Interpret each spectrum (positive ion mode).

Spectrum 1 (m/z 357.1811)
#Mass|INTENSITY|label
69.070|14|C5H9+
81.070|6|C6H9+
84.081|4|C5H10N+
96.044|100|C5H6NO+
97.065|6|C6H9O+
98.096|11|C6H12N+
120.081|52|C8H10N+
123.117|8|C9H15+
143.094|4|
146.060|30|C9H8NO+
159.065|6|C7H11O4+ (C13H14N2 lost)
166.086|26|C9H12NO2+ (C11H13NO2 lost)
192.065|5|C10H10NO3+ (C10H15NO lost)
197.165|4|
202.107|6|C9H16NO4+ (C11H9N lost)
216.123|10|C10H18NO4+ (C10H7N lost)
250.154|9|
357.181|86|C20H25N2O4+ precursor
What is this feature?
Ion C20H25N2O4+, likely [M+H]+ of C20H24N2O4; structure open. Likely class: Carboxylic acids and derivatives. Retention time: 3.8 min.

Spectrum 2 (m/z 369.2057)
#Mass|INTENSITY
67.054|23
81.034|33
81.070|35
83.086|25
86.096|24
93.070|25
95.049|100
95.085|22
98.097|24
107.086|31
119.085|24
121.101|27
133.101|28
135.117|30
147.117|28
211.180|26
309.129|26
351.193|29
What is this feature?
Fragments with one fitting formula: 147.117 C11H15+, 135.117 C10H15+, 133.101 C10H13+, 119.085 C9H11+, 107.086 C8H11+, 98.097 C6H12N+, 95.085 C7H11+, 95.049 C6H7O+, 93.070 C7H9+, 86.096 C5H12N+, 83.086 C6H11+, 81.070 C6H9+, 81.034 C5H5O+, 67.054 C5H7+. Retention time: 4.1 min.

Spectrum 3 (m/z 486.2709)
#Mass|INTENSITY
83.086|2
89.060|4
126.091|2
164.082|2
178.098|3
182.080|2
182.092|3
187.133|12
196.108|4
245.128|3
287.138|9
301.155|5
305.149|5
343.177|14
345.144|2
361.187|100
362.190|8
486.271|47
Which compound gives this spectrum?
Not annotated. Retention time: 3.7 min.

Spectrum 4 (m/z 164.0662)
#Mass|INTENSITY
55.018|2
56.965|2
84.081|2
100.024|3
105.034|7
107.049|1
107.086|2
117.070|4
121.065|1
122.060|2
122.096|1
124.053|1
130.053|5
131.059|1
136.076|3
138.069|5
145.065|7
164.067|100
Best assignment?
Fragments with one fitting formula: 117.070 C9H9+, 84.081 C5H10N+. Retention time: 4.1 min.

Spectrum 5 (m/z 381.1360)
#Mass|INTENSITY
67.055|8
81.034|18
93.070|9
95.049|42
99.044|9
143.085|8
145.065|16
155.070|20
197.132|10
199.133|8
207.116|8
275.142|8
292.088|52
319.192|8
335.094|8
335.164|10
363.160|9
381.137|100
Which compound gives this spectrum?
Losses from the precursor: C2H6O to 335.094. Fragments with one fitting formula: 155.070 C8H11O3+, 143.085 C11H11+, 93.070 C7H9+, 81.034 C5H5O+, 67.055 C5H7+. Retention time: 4.1 min.

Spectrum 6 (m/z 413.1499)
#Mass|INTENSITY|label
69.070|2|C5H9+
70.066|3|C4H8N+
81.034|2|C5H5O+
84.081|2|C5H10N+
86.097|4|
107.049|18|C7H7O+
121.028|2|C7H5O2+
126.091|2|C7H12NO+
146.060|2|C9H8NO+
157.122|2|
237.076|3|
252.102|2|C16H14NO2+ (C9H7NO2 lost)
261.102|7|C17H13N2O+ (C8H8O3 lost)
269.158|3|
294.112|3|C18H16NO3+ (C7H5NO lost)
367.144|35|C24H19N2O2+ (CH2O2 lost)
368.149|4|
413.149|100|C25H21N2O4+ precursor
Best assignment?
Ion C25H21N2O4+, likely [M+H]+ of C25H20N2O4; structure open. Retention time: 3.9 min.

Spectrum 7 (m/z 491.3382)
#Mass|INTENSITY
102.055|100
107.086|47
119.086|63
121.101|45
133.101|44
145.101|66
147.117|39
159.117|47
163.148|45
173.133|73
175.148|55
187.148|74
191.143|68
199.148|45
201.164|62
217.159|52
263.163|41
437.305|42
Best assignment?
Fragments with one fitting formula: 173.133 C13H17+, 163.148 C12H19+, 159.117 C12H15+, 147.117 C11H15+, 145.101 C11H13+, 133.101 C10H13+, 119.086 C9H11+, 107.086 C8H11+, 102.055 C4H8NO2+. Retention time: 4.1 min.

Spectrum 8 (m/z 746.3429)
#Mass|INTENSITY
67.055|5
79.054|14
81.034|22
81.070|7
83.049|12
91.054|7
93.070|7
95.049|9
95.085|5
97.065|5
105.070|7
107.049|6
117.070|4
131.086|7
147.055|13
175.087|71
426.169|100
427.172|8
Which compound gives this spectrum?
Fragments with one fitting formula: 131.086 C10H11+, 105.070 C8H9+, 97.065 C6H9O+, 93.070 C7H9+, 91.054 C7H7+, 83.049 C5H7O+, 81.070 C6H9+, 81.034 C5H5O+, 79.054 C6H7+. Retention time: 3.7 min.

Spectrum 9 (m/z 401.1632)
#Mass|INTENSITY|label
72.081|6|C4H10N+
86.097|5|C5H12N+
230.019|4|
259.135|5|
267.082|14|C17H14ClN+•
276.121|4|
280.088|15|C18H15ClN+ (C4H11NO3 lost)
281.097|6|
282.106|8|
294.105|9|C19H17ClN+ (C3H9NO3 lost)
312.114|47|C19H19ClNO+ (C3H7NO2 lost)
313.118|4|
337.094|9|
355.121|82|C20H20ClN2O2+ (C2H6O lost)
356.124|8|
382.137|4|
383.137|11|
401.163|100|C22H26ClN2O3+ precursor
What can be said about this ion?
Ion C22H26ClN2O3+, likely [M+H]+ of C22H25ClN2O3; structure open. Retention time: 4.0 min.
Structure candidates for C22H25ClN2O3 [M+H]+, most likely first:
  CCOC(=O)N1CCC(C2(O)c3ccc(Cl)cc3CCc3cccnc32)CC1, p=0.29
  CCOC(=O)N1CCC(C2c3ccc(Cl)cc3C(O)Cc3cccnc32)CC1, p=0.09
  CCOC(=O)N1CCC(O)(C2c3ccc(Cl)cc3CCc3cccnc32)CC1, p=0.08
  other, p=0.54

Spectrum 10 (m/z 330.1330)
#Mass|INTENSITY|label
56.965|29|
59.050|7|C3H7O+
95.049|12|C6H7O+
97.991|20|
107.049|11|C7H7O+
116.002|10|
133.065|20|C9H9O+ (C9H11NO4 lost)
136.039|100|C7H6NO2+ (C11H14O3 lost)
139.018|5|
149.096|6|C10H13O+ (C8H7NO4 lost)
154.050|36|C7H8NO3+ (C11H12O2 lost)
177.091|34|C11H13O2+ (C7H7NO3 lost)
184.083|4|
208.075|4|C14H10NO+ (C4H10O4 lost)
227.179|8|
230.088|8|
257.093|5|
266.098|5|
Annotation?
Ion C18H20NO5+, likely [M+H]+ of C18H19NO5; structure open. Retention time: 4.1 min.

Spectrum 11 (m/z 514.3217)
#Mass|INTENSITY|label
55.055|2|
73.029|3|
83.086|2|
87.044|2|
89.060|19|C4H9O2+
97.101|5|C7H13+
99.044|2|
125.096|6|C8H13O+
133.086|10|C6H13O3+
142.026|6|
177.112|2|
197.116|2|
215.128|100|C11H19O4+
216.131|5|
259.154|12|C13H23O5+
303.180|9|
347.207|4|
479.285|4|
What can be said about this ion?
Ion C23H48NO11+, likely [M+NH4]+ of C23H44O11; structure open. Retention time: 4.0 min.
Structure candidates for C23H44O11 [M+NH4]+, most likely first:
  O=C(O)CCCCCCCC(=O)OCCOCCOCCOCCOCCOCCOCCO (in silico), p=0.15
  O=C(CCCCCCCC(=O)OCCOCCOCCOCCO)OCCOCCOCCO (in silico), p=0.07
  other, p=0.78

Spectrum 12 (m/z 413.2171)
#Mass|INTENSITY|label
70.065|5|
83.049|19|C5H7O+
86.097|7|
89.060|7|C4H9O2+
107.049|9|C7H7O+
181.013|13|C8H5O5+
199.024|22|C8H7O6+
221.081|20|C12H13O4+ (C9H20O4 lost)
237.076|100|C12H13O5+ (C9H20O3 lost)
238.079|6|
255.086|33|C12H15O6+ (C9H18O2 lost)
259.132|6|
261.101|8|
277.143|8|C16H21O4+ (C5H12O4 lost)
293.137|11|C16H21O5+ (C5H12O3 lost)
307.107|17|
311.148|29|C16H23O6+ (C5H10O2 lost)
377.196|6|C21H29O6+ (2 H2O lost)
Best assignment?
Ion formula probably C21H33O8+. Retention time: 3.7 min.

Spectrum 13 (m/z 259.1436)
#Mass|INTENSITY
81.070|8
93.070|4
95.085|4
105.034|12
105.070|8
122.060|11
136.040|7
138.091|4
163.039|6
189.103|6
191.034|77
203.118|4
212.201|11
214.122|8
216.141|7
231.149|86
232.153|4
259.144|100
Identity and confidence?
Losses from the precursor: CO to 231.149. Fragments with one fitting formula: 105.070 C8H9+, 95.085 C7H11+, 81.070 C6H9+. Retention time: 3.9 min.

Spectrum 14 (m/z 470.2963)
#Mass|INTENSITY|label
69.070|5|C5H9+
70.065|6|
86.097|8|
89.060|14|C4H9O2+
97.101|6|C7H13+
107.086|5|C8H11+
109.101|12|C8H13+
125.096|6|C8H13O+
127.112|22|C8H15O+
133.086|7|C6H13O3+
137.060|9|C8H9O2+
157.061|7|
215.128|100|C11H19O4+
259.154|10|
277.154|14|
303.180|7|
345.145|6|
435.259|5|C21H39O9+ (H2O + NH3 lost)
What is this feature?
Ion C21H44NO10+, likely [M+NH4]+ of C21H40O10; structure open. A better scan would help confirm this. Retention time: 3.9 min.
Structure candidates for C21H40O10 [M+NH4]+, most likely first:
  O=C(O)CCCCCCCC(=O)OCCOCCOCCOCCOCCOCCO (in silico), p=0.17
  other, p=0.83

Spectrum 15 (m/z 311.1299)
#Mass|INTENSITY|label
81.070|7|C6H9+
93.070|7|C7H9+
95.086|7|C7H11+
105.070|6|C8H9+
107.086|11|C8H11+
109.101|6|C8H13+
119.086|5|C9H11+ (C10H9ClN2 lost)
125.096|7|
133.101|7|C10H13+ (C9H7ClN2 lost)
237.075|5|
258.128|8|
259.135|100|C19H17N+•
260.138|7|
275.200|18|
282.104|16|C18H17ClN+ (CH3N lost)
292.227|21|
294.104|31|C19H17ClN+ (NH3 lost)
311.131|40|C19H20ClN2+ precursor
Which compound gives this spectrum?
[M+H]+ of C19H19ClN2; best candidate, uncertain: Desloratadine, Clc1ccc2c(c1)CCc1cccnc1C2=C1CCNCC1. Retention time: 3.9 min.
Structure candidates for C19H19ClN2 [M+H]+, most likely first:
  Desloratadine, Clc1ccc2c(c1)CCc1cccnc1C2=C1CCNCC1, p=0.58
  Clc1ccc2c(c1)C(=C1CCNCC1)c1ncccc1CC2, p=0.12
  Clc1cccc2c1CCc1cccnc1C2=C1CCNCC1, p=0.05
  other, p=0.25

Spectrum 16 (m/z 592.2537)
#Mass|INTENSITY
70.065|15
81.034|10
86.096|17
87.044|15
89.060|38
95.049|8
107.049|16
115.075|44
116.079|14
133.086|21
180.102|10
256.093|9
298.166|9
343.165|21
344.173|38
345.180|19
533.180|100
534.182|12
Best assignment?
Losses from the precursor: C3H9N to 533.180. Fragments with one fitting formula: 133.086 C6H13O3+, 89.060 C4H9O2+, 87.044 C4H7O2+, 86.096 C5H12N+, 81.034 C5H5O+, 70.065 C4H8N+. Retention time: 3.9 min.

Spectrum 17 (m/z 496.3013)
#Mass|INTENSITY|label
70.065|5|C4H8N+
86.097|19|C5H12N+
87.044|4|C4H7O2+
89.060|12|C4H9O2+
104.107|27|C5H14NO+
116.071|5|C5H10NO2+
125.000|6|C2H6O4P+
133.086|6|C6H13O3+
137.060|5|C8H9O2+
146.060|5|C9H8NO+
166.086|5|C9H12NO2+
175.075|4|
184.073|100|C5H15NO4P+
185.077|4|
188.070|5|C11H10NO2+
206.081|7|C11H12NO3+
208.097|4|C11H14NO3+
259.097|5|C15H15O4+
What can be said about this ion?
Ion C23H47NO8P+, likely [M+H]+ of C23H46NO8P; structure open. Likely class: Glycerophospholipids. Retention time: 3.7 min.

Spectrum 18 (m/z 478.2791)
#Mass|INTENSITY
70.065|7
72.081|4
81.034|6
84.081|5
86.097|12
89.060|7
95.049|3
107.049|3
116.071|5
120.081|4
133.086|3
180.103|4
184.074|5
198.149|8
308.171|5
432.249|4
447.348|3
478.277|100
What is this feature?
Candidate ion formulas, none certain: C26H40NO7+ 0.71. Under C26H40NO7+: main product ions: 308.171 C13H26NO7+, 198.149 C11H20NO2+, 180.103 C10H14NO2+, 120.081 C8H10N+, 116.071 C5H10NO2+, 107.049 C7H7O+, 95.049 C6H7O+, 86.097 C5H12N+, 84.081 C5H10N+, 81.034 C5H5O+, 72.081 C4H10N+, 70.065 C4H8N+. Retention time: 3.8 min.

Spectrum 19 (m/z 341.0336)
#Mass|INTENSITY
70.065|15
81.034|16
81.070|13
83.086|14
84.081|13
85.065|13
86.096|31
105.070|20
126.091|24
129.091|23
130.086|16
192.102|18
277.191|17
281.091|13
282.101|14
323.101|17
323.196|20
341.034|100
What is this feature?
Fragments with one fitting formula: 129.091 C7H13O2+, 105.070 C8H9+, 86.096 C5H12N+, 84.081 C5H10N+, 83.086 C6H11+, 81.070 C6H9+, 81.034 C5H5O+, 70.065 C4H8N+. Retention time: 3.7 min.

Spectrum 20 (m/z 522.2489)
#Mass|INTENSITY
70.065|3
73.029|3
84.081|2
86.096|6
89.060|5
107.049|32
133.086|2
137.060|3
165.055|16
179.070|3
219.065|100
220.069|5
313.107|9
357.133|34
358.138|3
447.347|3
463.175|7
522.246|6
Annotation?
Candidate ion formulas, none certain: C30H36NO7+ 0.68. Under C30H36NO7+: fragment formulas: 463.175 C27H27O7+, 357.133 C20H21O6+, 313.107 C18H17O5+, 219.065 C12H11O4+, 165.055 C9H9O3+, 107.049 C7H7O+, 86.096 C5H12N+. Retention time: 3.9 min.

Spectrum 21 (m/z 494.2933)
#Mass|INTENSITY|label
70.065|1|
73.029|2|
80.054|1|
81.034|1|
84.081|1|
86.096|2|
87.044|2|
89.060|10|
98.096|1|
102.068|1|
133.086|5|
154.098|2|
177.112|1|
396.326|28|C27H42NO+ (H2O4S lost)
397.329|3|
414.337|100|C27H44NO2+ (SO3 lost)
415.340|10|
494.293|17|C27H44NO5S+ precursor
What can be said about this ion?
Ion formula probably C27H44NO5S+. Retention time: 4.0 min.

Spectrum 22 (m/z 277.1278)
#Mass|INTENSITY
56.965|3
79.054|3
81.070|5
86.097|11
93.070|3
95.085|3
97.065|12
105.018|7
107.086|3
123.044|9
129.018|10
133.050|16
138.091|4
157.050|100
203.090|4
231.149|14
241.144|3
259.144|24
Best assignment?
Losses from the precursor: C6H12O6 to 97.065. Fragments with one fitting formula: 105.018 C3H5O4+, 97.065 C6H9O+, 86.097 C5H12N+. Retention time: 3.9 min.

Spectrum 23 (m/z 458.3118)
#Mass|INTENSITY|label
67.055|21|C5H7+
69.070|19|C5H9+
74.024|41|C2H4NO2+
81.070|29|C6H9+
84.081|42|C5H10N+
89.060|22|
93.070|24|C7H9+
95.086|25|C7H11+
105.070|19|C8H9+
107.086|34|C8H11+
109.065|21|C7H9O+
113.060|21|C6H9O2+
119.086|20|C9H11+
121.101|27|
130.086|100|C6H12NO2+
145.101|22|C11H13+
275.200|94|
293.211|20|C18H29O3+ (C6H15NO4 lost)
Best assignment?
Ion formula probably C24H44NO7+. This ion alone may not settle the call. Retention time: 3.9 min.

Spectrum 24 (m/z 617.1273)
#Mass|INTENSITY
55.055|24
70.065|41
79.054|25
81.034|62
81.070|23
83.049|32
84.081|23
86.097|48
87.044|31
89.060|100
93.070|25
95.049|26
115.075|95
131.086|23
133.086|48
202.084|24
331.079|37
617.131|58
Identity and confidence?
Fragments with one fitting formula: 133.086 C6H13O3+, 131.086 C10H11+, 115.075 C6H11O2+, 93.070 C7H9+, 89.060 C4H9O2+, 87.044 C4H7O2+, 86.097 C5H12N+, 84.081 C5H10N+, 83.049 C5H7O+, 81.070 C6H9+, 81.034 C5H5O+, 79.054 C6H7+, 70.065 C4H8N+, 55.055 C4H7+. Retention time: 3.9 min.

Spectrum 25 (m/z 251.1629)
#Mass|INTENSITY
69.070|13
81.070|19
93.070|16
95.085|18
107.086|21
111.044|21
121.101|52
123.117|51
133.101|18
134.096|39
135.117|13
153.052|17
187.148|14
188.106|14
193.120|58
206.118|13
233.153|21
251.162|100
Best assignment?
Losses from the precursor: H2O to 233.153. Fragments with one fitting formula: 135.117 C10H15+, 133.101 C10H13+, 123.117 C9H15+, 111.044 C6H7O2+, 107.086 C8H11+, 95.085 C7H11+, 93.070 C7H9+, 81.070 C6H9+, 69.070 C5H9+. Retention time: 3.7 min.

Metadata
Sample origin: Homo sapiens
MS platform: Q Exactive
Study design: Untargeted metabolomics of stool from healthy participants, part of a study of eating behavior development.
This injection: extract: ethanol-water (9:1); material: stool; method: C18 RP-UHPLC, Q Exactive, positive mode; clinical group: healthy
Data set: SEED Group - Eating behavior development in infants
